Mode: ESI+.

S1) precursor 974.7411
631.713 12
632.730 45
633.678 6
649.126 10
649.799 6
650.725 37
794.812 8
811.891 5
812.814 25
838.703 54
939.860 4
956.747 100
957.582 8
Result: Ion formula probably C54H104NO13+. This scan alone may not settle the call. Retention time: 56.6 min.

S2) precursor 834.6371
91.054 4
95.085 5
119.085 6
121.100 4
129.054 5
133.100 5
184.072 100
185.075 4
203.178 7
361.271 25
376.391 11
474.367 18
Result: Low-mass fragments fit 133.100 C10H13+, 119.085 C9H11+. Retention time: 56.5 min.

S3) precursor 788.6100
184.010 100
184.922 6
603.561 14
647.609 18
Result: Ion formula probably C44H87NO8P+. This scan alone may not settle the call. Retention time: 56.9 min.

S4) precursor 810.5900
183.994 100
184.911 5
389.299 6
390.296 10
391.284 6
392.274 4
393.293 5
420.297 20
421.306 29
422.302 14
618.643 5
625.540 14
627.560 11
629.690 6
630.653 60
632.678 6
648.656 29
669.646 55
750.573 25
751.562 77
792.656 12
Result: Ion formula probably C46H85NO8P+. This scan alone may not settle the call. Retention time: 56.0 min.

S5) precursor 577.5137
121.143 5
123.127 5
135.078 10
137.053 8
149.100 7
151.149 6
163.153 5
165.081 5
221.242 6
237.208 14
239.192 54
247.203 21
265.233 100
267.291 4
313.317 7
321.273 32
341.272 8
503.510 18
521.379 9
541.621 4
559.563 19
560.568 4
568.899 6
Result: Composition C37H69O4+; not identified further. This scan alone may not settle the call. Retention time: 56.7 min.

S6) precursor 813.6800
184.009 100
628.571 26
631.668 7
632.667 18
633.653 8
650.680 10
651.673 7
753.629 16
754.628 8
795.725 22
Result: Ion formula probably C47H94N2O6P+. This scan alone may not settle the call. Retention time: 56.8 min.

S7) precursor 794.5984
184.001 100
434.330 9
526.331 4
653.577 95
670.559 4
735.563 25 C44H80O6P+
776.663 4
Result: Ion formula probably C46H85NO7P+. Retention time: 56.4 min.

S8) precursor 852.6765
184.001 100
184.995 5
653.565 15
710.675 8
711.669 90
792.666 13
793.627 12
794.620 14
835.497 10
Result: Ion formula probably C50H95NO7P+. This scan alone may not settle the call. Retention time: 56.6 min.

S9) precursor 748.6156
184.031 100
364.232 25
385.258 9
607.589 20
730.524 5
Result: Ion formula probably C42H87NO7P+. This scan alone may not settle the call. Retention time: 56.2 min.

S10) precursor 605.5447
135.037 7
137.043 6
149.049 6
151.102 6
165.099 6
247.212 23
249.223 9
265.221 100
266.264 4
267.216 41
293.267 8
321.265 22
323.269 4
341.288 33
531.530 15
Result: Composition C39H73O4+; not identified further. This scan alone may not settle the call. Retention time: 57.0 min.

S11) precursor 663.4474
383.137 16 C22H24O4P+
439.200 60 C26H32O4P+
495.261 100 C30H40O4P+
551.324 20 C34H48O4P+
Result: [M+H]+ of C42H63O4P; probably Tris(2,4-di-tert-butylphenyl)phosphate, CC(C)(C)c1ccc(OP(=O)(Oc2ccc(C(C)(C)C)cc2C(C)(C)C)Oc2ccc(C(C)(C)C)cc2C(C)(C)C)c(C(C)(C)C)c1 or a near isomer. Confidence 0.83. Retention time: 56.3 min.
Structure candidates for C42H63O4P [M+H]+, most likely first: 43% Tris(2,4-di-tert-butylphenyl)phosphate, CC(C)(C)c1ccc(OP(=O)(Oc2ccc(C(C)(C)C)cc2C(C)(C)C)Oc2ccc(C(C)(C)C)cc2C(C)(C)C)c(C(C)(C)C)c1 | 3% tris(3,5-ditert-butylphenyl) phosphate, CC(C)(C)c1cc(OP(=O)(Oc2cc(C(C)(C)C)cc(C(C)(C)C)c2)Oc2cc(C(C)(C)C)cc(C(C)(C)C)c2)cc(C(C)(C)C)c1 | 54% other

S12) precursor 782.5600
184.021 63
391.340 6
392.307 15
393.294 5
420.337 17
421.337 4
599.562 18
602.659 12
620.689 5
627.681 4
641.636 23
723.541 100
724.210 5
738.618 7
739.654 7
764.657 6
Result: Ion formula probably C42H82NNaO8P+. Much of the strong signal is not assigned to this ion. Retention time: 56.9 min.

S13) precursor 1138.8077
634.778 16
652.690 100 C43H90NO2+
814.756 15
976.744 33
1120.814 5
Result: Likely formula C60H115NO18 ([M+H]+, ion C60H116NO18+). This scan alone may not settle the call. Confidence 0.75. Retention time: 56.8 min.
Structure candidates for C60H115NO18 [M+H]+, most likely first: 12% Gb3Cer d18:0/24:0, CCCCCCCCCCCCCCCCCCCCCCCC(=O)NC(COC1OC(CO)C(OC2OC(CO)C(OC3OC(CO)C(O)C(O)C3O)C(O)C2O)C(O)C1O)C(O)CCCCCCCCCCCCCCC | 5% iGb3Cer d18:0/24:0, CCCCCCCCCCCCCCCCCCCCCCCC(=O)NC(COC1OC(CO)C(OC2OC(CO)C(O)C(OC3OC(CO)C(O)C(O)C3O)C2O)C(O)C1O)C(O)CCCCCCCCCCCCCCC | 83% other

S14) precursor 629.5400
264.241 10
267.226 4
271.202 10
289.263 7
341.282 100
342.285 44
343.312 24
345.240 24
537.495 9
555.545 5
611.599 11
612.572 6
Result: Ranked ion formulas (unconfirmed): C36H73N2O6+ 0.31. Retention time: 56.5 min.

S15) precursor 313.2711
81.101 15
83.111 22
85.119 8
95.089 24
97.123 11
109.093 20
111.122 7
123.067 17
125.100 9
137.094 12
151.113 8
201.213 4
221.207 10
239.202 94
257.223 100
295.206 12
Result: Ion formula probably C19H37O3+. Much of the strong signal is not assigned to this ion. Retention time: 56.8 min.

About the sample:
Source: Homo sapiens
Mass spectrometer: LTQ Orbitrap Velos
Preparation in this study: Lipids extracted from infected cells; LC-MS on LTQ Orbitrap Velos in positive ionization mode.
Strain: 2B4
Treatment: mock infection
Dose: MOI 5
Method: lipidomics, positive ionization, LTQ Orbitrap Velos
Time: 24 h post-infection
Material: cells
Project: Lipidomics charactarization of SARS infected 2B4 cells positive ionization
Keywords: proteomics
Accession: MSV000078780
